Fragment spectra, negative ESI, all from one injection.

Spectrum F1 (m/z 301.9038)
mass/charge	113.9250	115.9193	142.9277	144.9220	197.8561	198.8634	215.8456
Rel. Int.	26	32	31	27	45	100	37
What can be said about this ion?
Reads as inorganic or metal-containing ion. Estimated probability 0.80. Eluted at 172 s. Collision energy 21.5.

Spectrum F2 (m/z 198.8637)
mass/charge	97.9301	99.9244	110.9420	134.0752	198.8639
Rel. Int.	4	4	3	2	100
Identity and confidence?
Reads as inorganic or metal-containing ion. Estimated probability 0.65. Eluted at 172 s. Collision energy 21.5.

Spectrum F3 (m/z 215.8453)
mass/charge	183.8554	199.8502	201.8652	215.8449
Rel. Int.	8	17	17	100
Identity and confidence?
Reads as inorganic or metal-containing ion. Estimated probability 0.80. Eluted at 172 s. Collision energy 21.5.

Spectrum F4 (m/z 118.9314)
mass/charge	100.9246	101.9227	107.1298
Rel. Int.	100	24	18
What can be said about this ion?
Reads as inorganic or metal-containing ion. A better scan would help confirm this. Estimated probability 0.78. The spectrum may be mixed. Eluted at 173 s. Collision energy 21.5.

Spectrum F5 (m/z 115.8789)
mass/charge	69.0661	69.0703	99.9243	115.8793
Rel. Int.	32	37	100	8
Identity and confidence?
Reads as inorganic or metal-containing ion. A better scan would help confirm this. Estimated probability 0.78. The spectrum may be mixed. Eluted at 173 s. Collision energy 21.5.

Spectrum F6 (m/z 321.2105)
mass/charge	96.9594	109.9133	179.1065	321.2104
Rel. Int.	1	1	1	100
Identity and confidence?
Ion formula probably C16H33O4S-. Eluted at 174 s. Collision energy 21.5.

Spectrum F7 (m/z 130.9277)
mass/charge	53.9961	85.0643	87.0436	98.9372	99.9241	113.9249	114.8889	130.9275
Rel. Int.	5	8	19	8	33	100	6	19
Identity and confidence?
Reads as inorganic or metal-containing ion. Estimated probability 0.80. Eluted at 175 s. Collision energy 21.5.

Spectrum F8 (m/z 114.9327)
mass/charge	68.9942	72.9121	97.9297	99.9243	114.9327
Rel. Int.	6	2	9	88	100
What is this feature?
Reads as inorganic or metal-containing ion. A better scan would help confirm this. Estimated probability 0.78. Eluted at 176 s. Collision energy 21.5.

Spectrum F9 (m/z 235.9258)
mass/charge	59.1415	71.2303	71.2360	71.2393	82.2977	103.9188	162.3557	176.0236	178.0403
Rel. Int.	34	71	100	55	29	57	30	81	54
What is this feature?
Reads as inorganic or metal-containing ion. A better scan would help confirm this. Estimated probability 0.78. Eluted at 176 s. Collision energy 21.5.

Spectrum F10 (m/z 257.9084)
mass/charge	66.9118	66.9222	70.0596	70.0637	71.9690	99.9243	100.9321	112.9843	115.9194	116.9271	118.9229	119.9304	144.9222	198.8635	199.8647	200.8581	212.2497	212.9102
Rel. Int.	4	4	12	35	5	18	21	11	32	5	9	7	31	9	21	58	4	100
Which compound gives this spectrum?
Reads as inorganic or metal-containing ion. Estimated probability 0.80. Eluted at 177 s. Collision energy 21.5.

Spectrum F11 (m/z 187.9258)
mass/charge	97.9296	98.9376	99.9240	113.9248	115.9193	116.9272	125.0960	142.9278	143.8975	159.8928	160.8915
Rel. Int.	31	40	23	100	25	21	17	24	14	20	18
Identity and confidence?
Reads as inorganic or metal-containing ion. Estimated probability 0.80. Eluted at 178 s. Collision energy 21.5.

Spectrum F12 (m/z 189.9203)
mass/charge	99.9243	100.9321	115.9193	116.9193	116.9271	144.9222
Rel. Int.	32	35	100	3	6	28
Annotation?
Reads as inorganic or metal-containing ion. Estimated probability 0.80. Eluted at 179 s. Collision energy 21.5.

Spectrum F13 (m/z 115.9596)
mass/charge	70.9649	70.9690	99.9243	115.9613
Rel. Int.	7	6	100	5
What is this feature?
Reads as inorganic or metal-containing ion. A better scan would help confirm this. Estimated probability 0.78. The spectrum may be mixed. Eluted at 179 s. Collision energy 21.5.

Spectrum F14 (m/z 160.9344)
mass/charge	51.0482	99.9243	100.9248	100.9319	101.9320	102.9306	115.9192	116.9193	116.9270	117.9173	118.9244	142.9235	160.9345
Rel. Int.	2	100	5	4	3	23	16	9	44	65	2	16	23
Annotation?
Reads as inorganic or metal-containing ion. Estimated probability 0.80. The spectrum may be mixed. Eluted at 179 s. Collision energy 21.5.

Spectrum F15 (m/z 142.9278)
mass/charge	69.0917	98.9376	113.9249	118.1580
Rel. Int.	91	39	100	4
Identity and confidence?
Reads as inorganic or metal-containing ion. A better scan would help confirm this. Estimated probability 0.78. Eluted at 180 s. Collision energy 21.5.

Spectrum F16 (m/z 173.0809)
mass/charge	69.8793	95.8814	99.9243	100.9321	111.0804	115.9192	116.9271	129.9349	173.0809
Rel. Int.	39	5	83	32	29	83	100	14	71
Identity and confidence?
Reads as inorganic or metal-containing ion. Estimated probability 0.80. Eluted at 181 s. Collision energy 21.5.

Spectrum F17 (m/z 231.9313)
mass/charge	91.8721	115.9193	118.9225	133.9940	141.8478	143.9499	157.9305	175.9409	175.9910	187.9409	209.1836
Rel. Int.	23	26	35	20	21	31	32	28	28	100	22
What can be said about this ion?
Reads as inorganic or metal-containing ion. Estimated probability 0.80. Eluted at 183 s. Collision energy 21.5.

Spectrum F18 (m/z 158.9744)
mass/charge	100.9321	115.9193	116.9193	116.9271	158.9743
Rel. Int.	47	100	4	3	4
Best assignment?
Reads as inorganic or metal-containing ion. Estimated probability 0.80. Eluted at 183 s. Collision energy 21.5.

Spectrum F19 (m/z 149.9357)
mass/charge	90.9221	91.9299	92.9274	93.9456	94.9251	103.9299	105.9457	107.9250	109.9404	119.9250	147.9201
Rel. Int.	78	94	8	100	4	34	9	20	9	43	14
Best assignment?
Reads as inorganic or metal-containing ion. Estimated probability 0.80. Eluted at 183 s. Collision energy 21.5.

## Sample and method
Species: Solanum lycopersicum
Acquired on: Thermo Q Exactive Plus Orbitrap
Method: C30 reversed phase, negative mode
Strain: Moneymaker
Extract: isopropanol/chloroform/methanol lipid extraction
Treatment: control (no waterlogging)
Material: roots
Sample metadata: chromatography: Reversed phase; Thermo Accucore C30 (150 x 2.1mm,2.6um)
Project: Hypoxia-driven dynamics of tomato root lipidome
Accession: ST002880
